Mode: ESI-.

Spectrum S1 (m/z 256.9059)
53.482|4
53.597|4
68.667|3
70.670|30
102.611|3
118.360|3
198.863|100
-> Likely inorganic or metal-containing ion. A better scan would help confirm this. (p = 0.78). Eluted at 0.2 min. Energy setting: 21.5.

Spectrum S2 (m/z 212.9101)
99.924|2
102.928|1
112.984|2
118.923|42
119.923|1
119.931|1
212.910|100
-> Likely inorganic or metal-containing ion. (p = 0.80). Eluted at 0.2 min. Energy setting: 21.5.

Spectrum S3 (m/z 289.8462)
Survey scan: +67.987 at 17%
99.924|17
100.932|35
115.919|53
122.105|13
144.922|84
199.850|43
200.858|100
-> Likely inorganic or metal-containing ion. (p = 0.80). Eluted at 0.3 min. Energy setting: 21.5.

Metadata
Organism: Solanum lycopersicum
Instrument: Thermo Q Exactive Plus Orbitrap
Sample: treatment: hypoxia (48 h waterlogging); extract: isopropanol/chloroform/methanol lipid extraction; strain: Moneymaker; material: roots; method: C30 reversed phase, negative mode; chromatography: Reversed phase; Thermo Accucore C30 (150 x 2.1mm,2.6um)
Data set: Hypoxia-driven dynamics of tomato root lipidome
